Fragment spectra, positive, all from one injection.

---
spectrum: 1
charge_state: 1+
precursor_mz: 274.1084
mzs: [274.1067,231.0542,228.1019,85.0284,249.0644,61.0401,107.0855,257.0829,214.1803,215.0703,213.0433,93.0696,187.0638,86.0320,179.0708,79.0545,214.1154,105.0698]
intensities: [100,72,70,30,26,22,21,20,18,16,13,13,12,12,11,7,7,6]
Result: Ion formula probably C15H16NO4+. A better scan would help confirm this. RT 2.6 min.

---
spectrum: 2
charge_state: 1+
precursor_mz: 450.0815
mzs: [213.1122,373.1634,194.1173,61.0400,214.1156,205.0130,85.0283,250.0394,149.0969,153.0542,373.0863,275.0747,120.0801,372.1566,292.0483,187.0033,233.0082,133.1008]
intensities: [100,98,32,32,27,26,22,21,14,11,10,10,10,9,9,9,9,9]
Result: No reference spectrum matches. Formula: undetermined. Low-mass fragments fit 133.1008 C10H13+, 120.0801 C8H10N+, 85.0283 C4H5O2+. RT 2.6 min.

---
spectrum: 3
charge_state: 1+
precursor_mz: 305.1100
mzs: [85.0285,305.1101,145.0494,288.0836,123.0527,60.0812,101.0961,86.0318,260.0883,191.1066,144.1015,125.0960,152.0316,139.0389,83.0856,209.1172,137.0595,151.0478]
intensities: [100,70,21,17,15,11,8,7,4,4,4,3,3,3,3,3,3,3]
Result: Ion C13H18N2NaO5+, likely [M+Na]+ of C13H18N2O5; structure open. Class: Carboxylic acids and derivatives. RT 2.6 min.
Peak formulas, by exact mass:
  m/z 60.0812 C3H10N+
  m/z 85.0285 C4H5O2+
  m/z 101.0961 C6H13O+
  m/z 123.0527 C4H8N2NaO+
  m/z 145.0494 C6H9O4+
  m/z 191.1066 C12H15O2+
  m/z 260.0883 C12H15NNaO4+ (loss of CH3NO)
  m/z 288.0836 C13H15NNaO5+ (loss of NH3)
  m/z 305.1101 C13H18N2NaO5+ precursor

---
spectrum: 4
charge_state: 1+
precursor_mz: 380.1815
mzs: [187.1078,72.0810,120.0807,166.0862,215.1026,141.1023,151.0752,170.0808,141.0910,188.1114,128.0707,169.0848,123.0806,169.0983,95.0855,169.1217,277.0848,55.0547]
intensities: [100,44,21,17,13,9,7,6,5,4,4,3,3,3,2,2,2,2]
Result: [M+H]+ of C18H25N3O6; a weak lead is Asp-Val-Phe, CC(C)C(NC(=O)C(N)CC(=O)O)C(=O)NC(Cc1ccccc1)C(=O)O or something close to it. RT 2.6 min.
Peak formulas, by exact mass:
  m/z 72.0810 C4H10N+
  m/z 120.0807 C8H10N+
  m/z 141.0910 C8H13O2+
  m/z 141.1023 C7H13N2O+
  m/z 151.0752 C9H11O2+
  m/z 166.0862 C9H12NO2+
  m/z 170.0808 C8H12NO3+
  m/z 187.1078 C8H15N2O3+
  m/z 215.1026 C9H15N2O4+
Candidates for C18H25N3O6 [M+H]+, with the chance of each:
  Asp-Val-Phe, CC(C)C(NC(=O)C(N)CC(=O)O)C(=O)NC(Cc1ccccc1)C(=O)O: 0.29
  not listed: 0.71

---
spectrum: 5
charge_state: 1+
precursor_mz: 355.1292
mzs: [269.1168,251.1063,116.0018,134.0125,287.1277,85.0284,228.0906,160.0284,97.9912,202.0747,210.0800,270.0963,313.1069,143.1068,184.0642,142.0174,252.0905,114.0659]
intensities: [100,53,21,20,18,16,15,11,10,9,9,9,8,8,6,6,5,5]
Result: Probably not a sample metabolite as such: calcium adduct ion, CaC13H23N4O5+. RT 2.6 min.

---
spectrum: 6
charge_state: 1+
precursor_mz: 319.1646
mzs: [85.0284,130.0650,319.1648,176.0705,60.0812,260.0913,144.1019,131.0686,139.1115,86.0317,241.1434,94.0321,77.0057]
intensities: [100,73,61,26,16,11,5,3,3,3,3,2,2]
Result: [M+H]+ of C17H22N2O4, probably C[N+](C)(C)CC(CC(=O)[O-])OC(=O)Cc1c[nH]c2ccccc12. RT 2.6 min.
Peak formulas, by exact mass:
  m/z 60.0812 C3H10N+ protonated trimethylamine
  m/z 85.0284 C4H5O2+ acylcarnitine marker
  m/z 130.0650 C9H8N+ indolylmethyl (quinolinium)
  m/z 144.1019 C7H14NO2+ (*C(CC(=O)[O-])C[N+](C)(C)C)
  m/z 176.0705 C10H10NO2+ (*OC(=O)Cc1c[nH]c2ccccc12)
  m/z 260.0913 C14H14NO4+ (loss of C3H9N)
  m/z 319.1648 C17H23N2O4+ precursor
Candidates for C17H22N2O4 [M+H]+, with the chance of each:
  C[N+](C)(C)CC(CC(=O)[O-])OC(=O)Cc1c[nH]c2ccccc12: 0.72
  not listed: 0.28

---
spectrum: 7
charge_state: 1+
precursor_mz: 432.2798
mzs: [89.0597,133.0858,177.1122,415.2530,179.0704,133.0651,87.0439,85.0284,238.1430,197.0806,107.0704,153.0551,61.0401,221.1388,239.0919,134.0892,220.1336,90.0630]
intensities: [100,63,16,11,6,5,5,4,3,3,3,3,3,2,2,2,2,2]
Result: [M+NH4]+ of C18H38O10, probably Nonaethylene glycol, OCCOCCOCCOCCOCCOCCOCCOCCOCCO. Class: Organooxygen compounds. RT 2.6 min.
Peak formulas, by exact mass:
  m/z 87.0439 C4H7O2+
  m/z 89.0597 C4H9O2+ (*CCOCCO)
  m/z 133.0651 C9H9O+
  m/z 133.0858 C6H13O3+ (*CCOCCOCCO)
  m/z 177.1122 C8H17O4+ (*CCOCCOCCOCCO)
  m/z 179.0704 C10H11O3+
  m/z 415.2530 C18H39O10+ (loss of NH3)
Candidates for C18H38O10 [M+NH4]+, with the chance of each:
  Nonaethylene glycol, OCCOCCOCCOCCOCCOCCOCCOCCOCCO: 0.86
  not listed: 0.14

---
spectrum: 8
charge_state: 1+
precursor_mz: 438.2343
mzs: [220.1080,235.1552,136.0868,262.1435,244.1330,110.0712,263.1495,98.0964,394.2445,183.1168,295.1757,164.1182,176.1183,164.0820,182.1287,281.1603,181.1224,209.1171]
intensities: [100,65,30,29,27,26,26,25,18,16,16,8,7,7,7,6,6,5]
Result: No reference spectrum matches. Ranked ion formulas (unconfirmed): C20H32N5O6+, score 0.19. Losses from the precursor: CO2 to 394.2445, C8H13NO5 to 235.1552. Low-mass fragments fit 164.1182 C9H14N3+, 136.0868 C7H10N3+, 110.0712 C5H8N3+, 98.0964 C6H12N+. RT 2.6 min.

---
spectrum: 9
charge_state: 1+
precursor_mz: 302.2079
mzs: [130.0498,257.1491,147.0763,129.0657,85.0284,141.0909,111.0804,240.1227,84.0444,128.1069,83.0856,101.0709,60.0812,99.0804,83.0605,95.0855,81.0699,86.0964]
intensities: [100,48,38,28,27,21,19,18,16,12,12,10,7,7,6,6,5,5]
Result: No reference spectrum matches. Formula: undetermined. Low-mass fragments fit 147.0763 C5H11N2O3+, 141.0909 C8H13O2+, 130.0498 C5H8NO3+, 129.0657 C5H9N2O2+, 128.1069 C7H14NO+, 111.0804 C7H11O+, 101.0709 C4H9N2O+, 99.0804 C6H11O+, 95.0855 C7H11+, 86.0964 C5H12N+, 85.0284 C4H5O2+, 84.0444 C4H6NO+, 83.0856 C6H11+, 83.0605 C4H7N2+, 81.0699 C6H9+, 60.0812 C3H10N+. RT 2.6 min.

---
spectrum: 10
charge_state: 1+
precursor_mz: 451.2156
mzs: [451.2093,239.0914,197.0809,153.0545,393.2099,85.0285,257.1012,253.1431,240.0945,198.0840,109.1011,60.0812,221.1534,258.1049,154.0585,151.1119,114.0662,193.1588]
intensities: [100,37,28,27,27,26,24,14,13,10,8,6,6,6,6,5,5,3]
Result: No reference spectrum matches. Formula: undetermined. Low-mass fragments fit 153.0545 C8H9O3+, 151.1119 C10H15O+, 114.0662 C4H8N3O+, 109.1011 C8H13+, 85.0285 C4H5O2+, 60.0812 C3H10N+. RT 2.6 min.

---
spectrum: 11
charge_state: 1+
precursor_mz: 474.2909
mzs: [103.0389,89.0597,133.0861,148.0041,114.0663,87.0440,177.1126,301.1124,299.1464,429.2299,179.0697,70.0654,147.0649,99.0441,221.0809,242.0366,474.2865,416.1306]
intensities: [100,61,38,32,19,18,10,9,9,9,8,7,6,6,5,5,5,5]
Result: Ion C20H44NO11+, likely [M+NH4]+ of C20H40O11; structure open. RT 2.6 min.
Peak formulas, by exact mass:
  m/z 87.0440 C4H7O2+
  m/z 89.0597 C4H9O2+
  m/z 99.0441 C5H7O2+
  m/z 103.0389 C4H7O3+
  m/z 133.0861 C6H13O3+
  m/z 147.0649 C6H11O4+
  m/z 177.1126 C8H17O4+
  m/z 179.0697 C10H11O3+
  m/z 221.0809 C12H13O4+
  m/z 301.1124 C10H21O10+
  m/z 474.2865 C20H44NO11+ precursor
Candidates, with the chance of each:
  NOCCOCCOCCOCCOCCOCCOCCOCCOCCOCCO as [M+H]+: 0.07
  CCOC(=O)COCCOCCOCCOCCOCCOCCOCCOCCO as [M+NH4]+ (in silico): 0.07
  not listed: 0.86

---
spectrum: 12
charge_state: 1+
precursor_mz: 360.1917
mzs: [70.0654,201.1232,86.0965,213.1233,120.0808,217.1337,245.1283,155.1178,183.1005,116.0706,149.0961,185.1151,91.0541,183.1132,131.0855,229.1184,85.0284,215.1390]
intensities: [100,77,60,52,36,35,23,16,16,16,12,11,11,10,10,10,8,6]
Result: Likely Phe-Pro-Pro, NC(Cc1ccccc1)C(=O)N1CCCC1C(=O)N1CCCC1C(=O)O or a close isomer (C19H25N3O4, [M+H]+). Class: Polypeptides. RT 2.7 min.
Peak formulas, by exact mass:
  m/z 70.0654 C4H8N+
  m/z 85.0284 C4H5O2+
  m/z 86.0965 C5H12N+
  m/z 91.0541 C7H7+
  m/z 116.0706 C5H10NO2+
  m/z 120.0808 C8H10N+
  m/z 131.0855 C10H11+
  m/z 149.0961 C10H13O+
  m/z 155.1178 C8H15N2O+
  m/z 183.1005 C8H13N3O2+•
  m/z 183.1132 C9H15N2O2+
  m/z 201.1232 C9H17N2O3+
  m/z 213.1233 C10H17N2O3+
  m/z 215.1390 C10H19N2O3+
  m/z 217.1337 C13H17N2O+
  m/z 229.1184 C10H17N2O4+
  m/z 245.1283 C14H17N2O2+
Candidates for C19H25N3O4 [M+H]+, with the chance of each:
  Phe-Pro-Pro, NC(Cc1ccccc1)C(=O)N1CCCC1C(=O)N1CCCC1C(=O)O: 0.75
  not listed: 0.25

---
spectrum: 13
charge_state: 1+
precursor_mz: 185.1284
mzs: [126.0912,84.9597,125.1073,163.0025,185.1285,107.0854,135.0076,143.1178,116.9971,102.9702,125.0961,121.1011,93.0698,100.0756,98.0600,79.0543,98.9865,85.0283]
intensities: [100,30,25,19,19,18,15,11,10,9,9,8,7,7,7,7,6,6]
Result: Ion C9H17N2O2+, likely [M+H]+ of C9H16N2O2; structure open. RT 2.7 min.
Peak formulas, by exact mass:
  m/z 79.0543 C6H7+
  m/z 85.0283 C4H5O2+
  m/z 93.0698 C7H9+ (loss of C2H8N2O2)
  m/z 98.0600 C5H8NO+ (loss of C4H9NO)
  m/z 100.0756 C5H10NO+ (loss of C4H7NO)
  m/z 107.0854 C8H11+ (loss of CH6N2O2)
  m/z 125.0961 C8H13O+ (loss of CH4N2O)
  m/z 125.1073 C7H13N2+ (loss of C2H4O2)
  m/z 126.0912 C7H12NO+ (loss of C2H5NO)
  m/z 143.1178 C7H15N2O+ (loss of C2H2O)
  m/z 185.1285 C9H17N2O2+ precursor
Candidates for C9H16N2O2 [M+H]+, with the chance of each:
  N-[3-(2-oxopyrrolidin-1-yl)propyl]acetamide, CC(=O)NCCCN1CCCC1=O: 0.46
  not listed: 0.54

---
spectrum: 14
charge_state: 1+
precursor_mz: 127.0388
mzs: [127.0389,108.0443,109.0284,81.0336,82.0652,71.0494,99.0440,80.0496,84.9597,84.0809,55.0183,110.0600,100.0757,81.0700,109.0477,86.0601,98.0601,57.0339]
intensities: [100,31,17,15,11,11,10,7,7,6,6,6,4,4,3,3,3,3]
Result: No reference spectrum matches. Formula: undetermined. Losses from the precursor: H2O to 109.0284, CO to 99.0440, CH2O2 to 81.0336. Low-mass fragments fit 109.0284 C6H5O2+, 99.0440 C5H7O2+, 81.0336 C5H5O+, 71.0494 C4H7O+, 57.0339 C3H5O+, 55.0183 C3H3O+. RT 2.7 min.

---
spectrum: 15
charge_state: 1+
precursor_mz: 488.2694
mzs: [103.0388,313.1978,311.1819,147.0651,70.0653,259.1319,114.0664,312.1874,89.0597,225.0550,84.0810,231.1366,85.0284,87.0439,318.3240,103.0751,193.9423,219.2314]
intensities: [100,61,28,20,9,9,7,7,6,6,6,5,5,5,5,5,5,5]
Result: Ion C20H42NO12+, likely [M+NH4]+ of C20H38O12; structure open. Class: Carboxylic acids and derivatives. A better scan would help confirm this. RT 2.7 min.
Peak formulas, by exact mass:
  m/z 85.0284 C4H5O2+
  m/z 87.0439 C4H7O2+
  m/z 89.0597 C4H9O2+
  m/z 103.0388 C4H7O3+
  m/z 103.0751 C5H11O2+
  m/z 147.0651 C6H11O4+
  m/z 225.0550 C14H9O3+
  m/z 259.1319 C16H19O3+
Candidates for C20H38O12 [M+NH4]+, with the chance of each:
  CCOC(=O)COCCOCCOCCOCCOCCOCCOCCOCC(=O)O (in silico): 0.12
  COC(=O)CCOCCOCCOCCOCCOCCOCCOCCOCC(=O)O: 0.10
  COC(=O)COCCOCCOCCOCCOCCOCCOCCOCC(=O)OC: 0.03
  CC(=O)OCCOCCOCCOCCOCCOCCOCCOCCOCC(=O)O: 0.03
  not listed: 0.72

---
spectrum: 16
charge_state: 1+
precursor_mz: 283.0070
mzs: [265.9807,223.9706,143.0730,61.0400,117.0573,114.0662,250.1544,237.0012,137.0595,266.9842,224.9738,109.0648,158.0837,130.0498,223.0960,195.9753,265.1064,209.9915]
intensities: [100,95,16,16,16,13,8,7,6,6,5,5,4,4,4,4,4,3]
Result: [M+H]+ of C11H11BrN2O2; a weak lead is 5-Bromo-tryptophan, NC(Cc1c[nH]c2ccc(Br)cc12)C(=O)O or something close to it. Class: Indoles and derivatives. RT 2.7 min.
Peak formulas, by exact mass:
  m/z 109.0648 C7H9O+
  m/z 117.0573 C8H7N+•
  m/z 137.0595 C8H9O2+
  m/z 143.0730 C10H9N+•
  m/z 223.9706 C9H7BrNO+ (loss of C2H5NO)
  m/z 237.0012 C10H10BrN2+ (loss of CH2O2)
  m/z 265.9807 C11H9BrNO2+ (loss of NH3)
Candidates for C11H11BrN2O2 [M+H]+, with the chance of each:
  5-Bromo-tryptophan, NC(Cc1c[nH]c2ccc(Br)cc12)C(=O)O: 0.22
  2-amino-3-(6-bromo-1H-indol-3-yl)propanoic acid, NC(Cc1c[nH]c2cc(Br)ccc12)C(=O)O: 0.18
  not listed: 0.60

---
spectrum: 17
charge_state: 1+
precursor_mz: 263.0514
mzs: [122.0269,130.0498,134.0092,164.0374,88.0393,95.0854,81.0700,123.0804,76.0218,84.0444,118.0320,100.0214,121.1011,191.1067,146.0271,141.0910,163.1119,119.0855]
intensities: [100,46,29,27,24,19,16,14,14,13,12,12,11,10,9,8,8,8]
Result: [M+H]+ of C9H14N2O3S2, probably N-Acetyl-S-(N-allylthiocarbamoyl)-cysteine, C=CCNC(=S)SCC(NC(C)=O)C(=O)O. Class: Carboxylic acids and derivatives. RT 2.7 min.
Peak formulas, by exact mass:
  m/z 76.0218 C2H6NS+
  m/z 81.0700 C6H9+
  m/z 84.0444 C4H6NO+
  m/z 88.0393 C3H6NO2+
  m/z 95.0854 C7H11+
  m/z 100.0214 C4H6NS+ (*C(=S)NCC=C)
  m/z 118.0320 C4H8NOS+
  m/z 119.0855 C9H11+
  m/z 121.1011 C9H13+
  m/z 122.0269 C3H8NO2S+
  m/z 123.0804 C8H11O+
  m/z 130.0498 C5H8NO3+ (*CC(NC(C)=O)C(=O)O)
  m/z 134.0092 C4H8NS2+ (*SC(=S)NCC=C)
  m/z 141.0910 C8H13O2+
  m/z 146.0271 C5H8NO2S+
  m/z 164.0374 C5H10NO3S+ (*SCC(NC(C)=O)C(=O)O)
Candidates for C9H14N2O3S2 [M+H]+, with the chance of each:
  N-Acetyl-S-(N-allylthiocarbamoyl)-cysteine, C=CCNC(=S)SCC(NC(C)=O)C(=O)O: 0.71
  not listed: 0.29

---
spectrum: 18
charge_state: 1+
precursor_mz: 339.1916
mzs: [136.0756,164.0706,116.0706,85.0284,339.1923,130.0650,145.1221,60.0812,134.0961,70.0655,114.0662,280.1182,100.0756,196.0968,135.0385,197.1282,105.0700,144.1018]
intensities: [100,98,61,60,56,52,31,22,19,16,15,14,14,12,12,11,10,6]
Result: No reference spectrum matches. Ranked ion formulas (unconfirmed): C17H27N2O5+, score 0.29. Losses from the precursor: C3H9N to 280.1182. Low-mass fragments fit 145.1221 C8H17O2+, 144.1018 C7H14NO2+, 136.0756 C8H10NO+, 134.0961 C9H12N+, 130.0650 C9H8N+, 116.0706 C5H10NO2+, 114.0662 C4H8N3O+, 105.0700 C8H9+, 100.0756 C5H10NO+, 85.0284 C4H5O2+, 70.0655 C4H8N+, 60.0812 C3H10N+. RT 2.7 min.

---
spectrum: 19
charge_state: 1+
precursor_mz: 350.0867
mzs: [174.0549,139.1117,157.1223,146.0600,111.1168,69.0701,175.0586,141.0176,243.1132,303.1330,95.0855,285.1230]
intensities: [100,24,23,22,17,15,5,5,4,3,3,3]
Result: Ion C16H16NO8+, likely [M+H]+ of C16H15NO8; structure open. A better scan would help confirm this. RT 2.7 min.
Peak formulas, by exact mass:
  m/z 69.0701 C5H9+
  m/z 141.0176 C6H5O4+
  m/z 146.0600 C9H8NO+
  m/z 174.0549 C10H8NO2+

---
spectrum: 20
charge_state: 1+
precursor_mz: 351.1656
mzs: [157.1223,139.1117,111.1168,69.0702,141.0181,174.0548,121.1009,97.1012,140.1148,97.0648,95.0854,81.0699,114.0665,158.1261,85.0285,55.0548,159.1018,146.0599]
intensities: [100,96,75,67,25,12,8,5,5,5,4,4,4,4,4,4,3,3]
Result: Ion formula probably C15H27O9+. Another ion of the same compound would help confirm this. RT 2.7 min.
Peak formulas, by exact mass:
  m/z 69.0702 C5H9+
  m/z 81.0699 C6H9+
  m/z 95.0854 C7H11+
  m/z 97.0648 C6H9O+
  m/z 97.1012 C7H13+
  m/z 111.1168 C8H15+
  m/z 121.1009 C9H13+
  m/z 139.1117 C9H15O+
  m/z 141.0181 C6H5O4+
  m/z 157.1223 C9H17O2+

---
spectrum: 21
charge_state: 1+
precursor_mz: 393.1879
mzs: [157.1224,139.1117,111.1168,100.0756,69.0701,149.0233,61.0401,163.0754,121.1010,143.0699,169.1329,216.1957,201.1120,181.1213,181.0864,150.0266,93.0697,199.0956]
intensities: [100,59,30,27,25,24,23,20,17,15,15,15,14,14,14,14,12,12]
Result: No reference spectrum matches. Formula: undetermined. Low-mass fragments fit 157.1224 C9H17O2+, 139.1117 C9H15O+, 121.1010 C9H13+, 111.1168 C8H15+, 100.0756 C5H10NO+, 93.0697 C7H9+, 69.0701 C5H9+. RT 2.7 min.

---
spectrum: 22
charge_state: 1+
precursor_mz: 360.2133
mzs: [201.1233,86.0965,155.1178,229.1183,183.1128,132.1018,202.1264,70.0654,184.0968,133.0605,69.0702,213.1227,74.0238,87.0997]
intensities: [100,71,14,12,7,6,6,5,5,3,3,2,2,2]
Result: [M+H]+ of C16H29N3O6; a weak lead is Asp-Ile-Ile, CCC(C)C(NC(=O)C(NC(=O)C(N)CC(=O)O)C(C)CC)C(=O)O or something close to it. RT 2.8 min.
Peak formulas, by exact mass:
  m/z 70.0654 C4H8N+
  m/z 86.0965 C5H12N+
  m/z 132.1018 C6H14NO2+
  m/z 155.1178 C8H15N2O+
  m/z 183.1128 C9H15N2O2+
  m/z 184.0968 C9H14NO3+
  m/z 201.1233 C9H17N2O3+
  m/z 229.1183 C10H17N2O4+

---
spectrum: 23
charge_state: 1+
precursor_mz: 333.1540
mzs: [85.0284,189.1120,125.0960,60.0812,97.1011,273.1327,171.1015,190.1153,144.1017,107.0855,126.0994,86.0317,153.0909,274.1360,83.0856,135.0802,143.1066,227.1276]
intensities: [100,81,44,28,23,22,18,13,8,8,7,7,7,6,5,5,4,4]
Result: Ion formula probably C15H25O8+. RT 2.8 min.
Peak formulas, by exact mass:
  m/z 83.0856 C6H11+
  m/z 85.0284 C4H5O2+
  m/z 97.1011 C7H13+
  m/z 107.0855 C8H11+
  m/z 125.0960 C8H13O+
  m/z 135.0802 C9H11O+
  m/z 143.1066 C8H15O2+
  m/z 153.0909 C9H13O2+
  m/z 171.1015 C9H15O3+
  m/z 189.1120 C9H17O4+
  m/z 227.1276 C12H19O4+
  m/z 273.1327 C13H21O6+ (loss of C2H4O2)

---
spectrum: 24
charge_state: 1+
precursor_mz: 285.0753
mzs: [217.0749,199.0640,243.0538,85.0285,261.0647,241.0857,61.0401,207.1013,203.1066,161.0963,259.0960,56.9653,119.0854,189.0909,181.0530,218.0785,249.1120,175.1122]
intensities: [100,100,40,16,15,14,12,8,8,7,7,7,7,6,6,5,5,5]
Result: Likely metal adduct ion. RT 2.8 min.

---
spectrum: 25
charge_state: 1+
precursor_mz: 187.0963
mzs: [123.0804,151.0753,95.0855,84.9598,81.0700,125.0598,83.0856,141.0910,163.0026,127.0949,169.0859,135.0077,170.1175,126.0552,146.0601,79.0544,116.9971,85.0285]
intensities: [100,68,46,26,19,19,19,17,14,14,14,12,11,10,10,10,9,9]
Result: Ion C9H15O4+, likely [M+H]+ of C9H14O4; structure open. RT 2.8 min.
Peak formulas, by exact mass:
  m/z 79.0544 C6H7+
  m/z 81.0700 C6H9+
  m/z 83.0856 C6H11+
  m/z 85.0285 C4H5O2+
  m/z 95.0855 C7H11+ (loss of C2H4O4)
  m/z 123.0804 C8H11O+ (loss of CH2O2 + H2O)
  m/z 125.0598 C7H9O2+ (loss of C2H6O2)
  m/z 141.0910 C8H13O2+ (loss of CH2O2)
  m/z 151.0753 C9H11O2+ (loss of 2 H2O)
  m/z 169.0859 C9H13O3+ (loss of H2O)

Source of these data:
Sample origin: Homo sapiens
MS platform: Q Exactive
This injection: method: C18 RP-UHPLC, positive mode, Q Exactive; material: urine
Project: IIN - Seed Urine Data
Tags: Urine, Diabetes, Human
